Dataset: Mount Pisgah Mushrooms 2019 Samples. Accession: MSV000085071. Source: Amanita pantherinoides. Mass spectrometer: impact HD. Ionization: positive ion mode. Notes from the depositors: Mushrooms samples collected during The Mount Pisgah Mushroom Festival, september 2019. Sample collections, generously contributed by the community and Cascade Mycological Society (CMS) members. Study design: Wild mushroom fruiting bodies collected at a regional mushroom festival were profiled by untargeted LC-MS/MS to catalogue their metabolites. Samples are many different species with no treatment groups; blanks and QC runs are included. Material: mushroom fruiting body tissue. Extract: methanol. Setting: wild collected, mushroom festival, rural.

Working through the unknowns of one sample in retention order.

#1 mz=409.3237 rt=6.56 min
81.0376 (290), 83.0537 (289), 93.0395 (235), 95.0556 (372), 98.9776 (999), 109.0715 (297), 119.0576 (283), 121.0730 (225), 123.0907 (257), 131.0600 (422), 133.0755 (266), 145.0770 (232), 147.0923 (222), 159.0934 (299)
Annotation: Low-mass fragments fit 133.0755 C8H9N2+, 131.0600 C8H7N2+. Formula: undetermined. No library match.

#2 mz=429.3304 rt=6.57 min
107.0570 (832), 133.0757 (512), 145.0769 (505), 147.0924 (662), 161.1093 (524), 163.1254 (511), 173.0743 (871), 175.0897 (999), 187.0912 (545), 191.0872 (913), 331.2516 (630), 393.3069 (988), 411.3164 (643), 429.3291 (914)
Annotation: Precursor loses 2 H2O to 393.3069. Low-mass fragments fit 133.0757 C8H9N2+. Formula: undetermined. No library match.

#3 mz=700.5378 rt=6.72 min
244.2115 (161), 259.2268 (146, C15H31O3+), 262.2386 (190, C14H32NO3+), 276.2548 (999, C15H34NO3+), 277.2565 (210), 294.2672 (126), 340.2748 (117, C24H36O+•), 502.4569 (201), 503.4607 (91), 504.4718 (82), 520.4667 (164, C37H60O+•), 599.5031 (207), 600.5056 (128), 682.5276 (67, C39H72NO8+)
Annotation: A weak lead: HexCer 33:2;O3, C39H73NO9, [M+H]+. Confidence 0.68.

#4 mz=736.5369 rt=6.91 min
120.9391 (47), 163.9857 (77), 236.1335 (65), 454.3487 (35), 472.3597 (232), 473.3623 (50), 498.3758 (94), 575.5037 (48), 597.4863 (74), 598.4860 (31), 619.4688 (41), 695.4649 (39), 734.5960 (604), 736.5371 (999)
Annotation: Tentative composition C40H75NNaO9+. This ion alone may not settle the call.

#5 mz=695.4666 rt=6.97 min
95.0552 (86), 154.9864 (75), 261.2088 (75), 263.2224 (69, C14H31O4+), 317.2385 (67), 337.2639 (120), 523.4509 (82), 541.4615 (145, C36H61O3+), 551.4912 (61), 597.4880 (999, C39H65O4+), 598.4880 (482), 599.5012 (373, C39H67O4+), 600.5056 (198), 695.4668 (176, C39H68O8P+ precursor)
Annotation: Tentative composition C39H68O8P+. Confidence 0.60.

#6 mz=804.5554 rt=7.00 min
86.0655 (88), 146.9573 (959), 184.0524 (195), 263.2217 (48, C14H31O4+), 465.2321 (77), 599.5028 (320), 600.5060 (120), 621.4858 (913), 622.4886 (422), 623.4928 (86), 745.4797 (754, C41H71NaO8P+), 746.4841 (369), 747.4871 (84), 804.5561 (999, C44H80NNaO8P+ precursor)
Annotation: Tentative composition C44H80NNaO8P+. A better scan would help confirm this. Confidence 0.70.

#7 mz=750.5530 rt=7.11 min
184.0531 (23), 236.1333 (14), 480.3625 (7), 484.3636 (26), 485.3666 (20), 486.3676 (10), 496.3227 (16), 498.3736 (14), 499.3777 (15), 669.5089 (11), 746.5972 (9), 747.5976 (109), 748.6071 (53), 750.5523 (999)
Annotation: Tentative composition C43H76NO9+. A better scan would help confirm this.

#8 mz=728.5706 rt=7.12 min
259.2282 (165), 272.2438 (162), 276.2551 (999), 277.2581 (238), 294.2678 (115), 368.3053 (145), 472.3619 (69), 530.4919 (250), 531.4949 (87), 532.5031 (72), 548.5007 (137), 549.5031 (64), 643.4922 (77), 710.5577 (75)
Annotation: Tentative composition C41H78NO9+. A better scan would help confirm this.
